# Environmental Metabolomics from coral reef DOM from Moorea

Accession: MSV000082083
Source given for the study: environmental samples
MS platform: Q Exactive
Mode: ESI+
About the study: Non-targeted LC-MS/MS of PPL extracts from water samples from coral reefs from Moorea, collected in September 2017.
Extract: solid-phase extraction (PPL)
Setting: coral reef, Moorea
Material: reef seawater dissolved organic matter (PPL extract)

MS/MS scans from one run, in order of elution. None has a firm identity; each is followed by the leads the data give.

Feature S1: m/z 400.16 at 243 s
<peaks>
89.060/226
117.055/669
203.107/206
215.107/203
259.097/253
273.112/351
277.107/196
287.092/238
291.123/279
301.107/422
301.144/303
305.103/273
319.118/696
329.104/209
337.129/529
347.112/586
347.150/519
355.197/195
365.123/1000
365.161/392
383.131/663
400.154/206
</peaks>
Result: Small ions: 117.055 C5H9O3+, 89.060 C4H9O2+. Often a marker: 89.060 (polyethylene glycol unit); isomers are possible.

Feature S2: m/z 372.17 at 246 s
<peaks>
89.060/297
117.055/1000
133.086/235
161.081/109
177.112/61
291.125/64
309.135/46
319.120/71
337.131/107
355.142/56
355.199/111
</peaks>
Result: Likely calcium adduct ion: CaC16H30NO6+. This scan alone may not settle the call. Confidence 0.78.

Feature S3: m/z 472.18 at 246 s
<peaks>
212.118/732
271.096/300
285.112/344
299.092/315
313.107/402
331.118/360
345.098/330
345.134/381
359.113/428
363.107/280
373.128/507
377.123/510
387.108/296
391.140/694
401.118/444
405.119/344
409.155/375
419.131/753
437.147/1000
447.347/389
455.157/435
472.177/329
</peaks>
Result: Unassigned.

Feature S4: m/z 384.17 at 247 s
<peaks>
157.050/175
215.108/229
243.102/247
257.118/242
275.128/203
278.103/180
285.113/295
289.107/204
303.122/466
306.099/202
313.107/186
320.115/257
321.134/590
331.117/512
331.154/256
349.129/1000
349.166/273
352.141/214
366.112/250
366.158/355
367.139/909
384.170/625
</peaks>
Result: Likely metal adduct ion. Confidence 0.78.

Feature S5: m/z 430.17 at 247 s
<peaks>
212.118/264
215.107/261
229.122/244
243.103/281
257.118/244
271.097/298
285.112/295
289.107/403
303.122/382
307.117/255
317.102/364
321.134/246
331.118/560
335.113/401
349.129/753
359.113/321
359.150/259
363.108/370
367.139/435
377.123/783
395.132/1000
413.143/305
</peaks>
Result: No confident match or formula.

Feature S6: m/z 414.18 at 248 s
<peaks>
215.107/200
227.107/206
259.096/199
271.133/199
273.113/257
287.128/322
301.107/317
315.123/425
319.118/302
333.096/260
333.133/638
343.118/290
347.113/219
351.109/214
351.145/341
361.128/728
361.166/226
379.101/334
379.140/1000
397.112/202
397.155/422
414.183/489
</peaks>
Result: Likely metal adduct ion. Confidence 0.74.

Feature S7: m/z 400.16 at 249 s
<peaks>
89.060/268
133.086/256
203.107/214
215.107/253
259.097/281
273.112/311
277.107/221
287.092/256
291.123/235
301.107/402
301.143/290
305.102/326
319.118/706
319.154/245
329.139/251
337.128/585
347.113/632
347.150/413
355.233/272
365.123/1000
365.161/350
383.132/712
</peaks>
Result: Small ions: 133.086 C6H13O3+, 89.060 C4H9O2+. Often a marker: 133.086 (polyethylene glycol unit), 89.060 (polyethylene glycol unit); isomers are possible.

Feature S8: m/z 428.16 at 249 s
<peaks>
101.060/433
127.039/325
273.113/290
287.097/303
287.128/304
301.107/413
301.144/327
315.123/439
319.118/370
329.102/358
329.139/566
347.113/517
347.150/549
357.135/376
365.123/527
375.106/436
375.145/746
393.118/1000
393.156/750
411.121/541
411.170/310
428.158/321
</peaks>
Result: Likely metal adduct ion. Confidence 0.74.

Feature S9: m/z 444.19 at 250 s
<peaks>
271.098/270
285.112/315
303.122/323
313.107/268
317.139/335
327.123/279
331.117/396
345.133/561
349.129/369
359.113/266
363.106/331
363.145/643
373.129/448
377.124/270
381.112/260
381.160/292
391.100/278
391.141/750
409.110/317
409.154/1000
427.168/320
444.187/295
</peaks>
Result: Unassigned.

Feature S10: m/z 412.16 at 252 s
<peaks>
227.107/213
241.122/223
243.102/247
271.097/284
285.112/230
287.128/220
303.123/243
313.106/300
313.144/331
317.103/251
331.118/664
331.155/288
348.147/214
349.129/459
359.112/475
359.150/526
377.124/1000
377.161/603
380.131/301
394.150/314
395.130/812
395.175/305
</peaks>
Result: Not annotated.

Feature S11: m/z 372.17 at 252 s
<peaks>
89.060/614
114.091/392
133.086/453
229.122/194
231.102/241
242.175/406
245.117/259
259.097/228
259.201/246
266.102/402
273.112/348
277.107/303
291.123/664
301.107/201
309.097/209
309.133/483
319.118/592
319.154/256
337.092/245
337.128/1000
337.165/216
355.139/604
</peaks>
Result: Likely calcium adduct ion: CaC16H30NO6+. This scan alone may not settle the call. Confidence 0.78.

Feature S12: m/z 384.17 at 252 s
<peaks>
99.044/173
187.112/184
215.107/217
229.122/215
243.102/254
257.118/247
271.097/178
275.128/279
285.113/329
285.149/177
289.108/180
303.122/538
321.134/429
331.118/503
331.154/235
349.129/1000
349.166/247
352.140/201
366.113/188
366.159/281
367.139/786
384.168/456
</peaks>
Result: Likely metal adduct ion. Confidence 0.78.

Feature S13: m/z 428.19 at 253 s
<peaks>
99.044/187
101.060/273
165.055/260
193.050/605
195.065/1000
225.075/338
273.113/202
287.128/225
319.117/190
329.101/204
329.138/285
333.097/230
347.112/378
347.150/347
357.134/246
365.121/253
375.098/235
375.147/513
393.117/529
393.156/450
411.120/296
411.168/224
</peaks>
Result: Small ions: 101.060 C5H9O2+, 99.044 C5H7O2+.

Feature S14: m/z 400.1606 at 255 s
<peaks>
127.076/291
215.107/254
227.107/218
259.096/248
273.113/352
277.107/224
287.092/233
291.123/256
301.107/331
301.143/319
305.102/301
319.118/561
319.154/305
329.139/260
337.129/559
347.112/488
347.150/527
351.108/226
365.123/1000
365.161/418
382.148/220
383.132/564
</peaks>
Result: Small ions: 127.076 C7H11O2+.

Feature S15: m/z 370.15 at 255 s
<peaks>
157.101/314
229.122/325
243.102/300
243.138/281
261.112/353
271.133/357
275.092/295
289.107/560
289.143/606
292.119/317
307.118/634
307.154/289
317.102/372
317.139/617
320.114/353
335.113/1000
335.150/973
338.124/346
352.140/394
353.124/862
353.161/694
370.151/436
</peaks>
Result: Small ions: 157.101 C12H13+.

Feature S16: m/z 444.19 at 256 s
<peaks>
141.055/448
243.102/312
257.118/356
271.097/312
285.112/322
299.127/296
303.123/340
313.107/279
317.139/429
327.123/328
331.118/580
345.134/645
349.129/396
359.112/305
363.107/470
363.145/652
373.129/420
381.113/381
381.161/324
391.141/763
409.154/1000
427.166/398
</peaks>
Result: Small ions: 141.055 C7H9O3+.

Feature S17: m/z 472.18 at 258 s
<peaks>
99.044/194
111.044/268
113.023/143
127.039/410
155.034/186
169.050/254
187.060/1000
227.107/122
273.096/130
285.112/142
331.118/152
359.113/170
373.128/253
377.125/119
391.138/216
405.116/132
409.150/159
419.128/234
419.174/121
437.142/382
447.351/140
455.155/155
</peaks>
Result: Small ions: 155.034 C7H7O4+, 127.039 C6H7O3+, 113.023 C5H5O3+, 111.044 C6H7O2+, 99.044 C5H7O2+.

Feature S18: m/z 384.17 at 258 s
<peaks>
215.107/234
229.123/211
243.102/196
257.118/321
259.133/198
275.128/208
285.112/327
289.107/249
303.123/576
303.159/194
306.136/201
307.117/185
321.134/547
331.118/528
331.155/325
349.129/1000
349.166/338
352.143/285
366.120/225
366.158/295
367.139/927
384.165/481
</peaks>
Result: Likely metal adduct ion. Confidence 0.78.

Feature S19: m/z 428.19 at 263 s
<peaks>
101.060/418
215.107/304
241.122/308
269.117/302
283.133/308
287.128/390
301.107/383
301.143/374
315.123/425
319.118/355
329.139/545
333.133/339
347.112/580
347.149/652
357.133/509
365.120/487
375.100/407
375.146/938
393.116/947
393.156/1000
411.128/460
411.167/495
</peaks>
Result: Small ions: 101.060 C5H9O2+.

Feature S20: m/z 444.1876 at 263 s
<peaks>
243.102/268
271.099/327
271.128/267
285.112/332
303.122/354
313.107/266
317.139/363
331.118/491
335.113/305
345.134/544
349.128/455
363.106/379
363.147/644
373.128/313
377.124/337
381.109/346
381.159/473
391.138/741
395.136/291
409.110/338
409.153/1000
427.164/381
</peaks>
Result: Not annotated.

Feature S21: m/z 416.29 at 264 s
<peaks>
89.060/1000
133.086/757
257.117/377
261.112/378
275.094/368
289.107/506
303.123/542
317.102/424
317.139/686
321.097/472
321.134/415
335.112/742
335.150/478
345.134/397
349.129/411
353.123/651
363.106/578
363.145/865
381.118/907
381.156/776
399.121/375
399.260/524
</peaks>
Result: Small ions: 133.086 C6H13O3+, 89.060 C4H9O2+. Often a marker: 133.086 (polyethylene glycol unit), 89.060 (polyethylene glycol unit); isomers are possible.

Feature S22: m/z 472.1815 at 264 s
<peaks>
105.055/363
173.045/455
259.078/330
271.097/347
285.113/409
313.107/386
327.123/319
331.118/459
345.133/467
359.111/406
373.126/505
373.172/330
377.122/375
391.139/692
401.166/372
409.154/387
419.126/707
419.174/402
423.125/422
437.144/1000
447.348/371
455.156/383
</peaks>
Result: Small ions: 105.055 C4H9O3+.
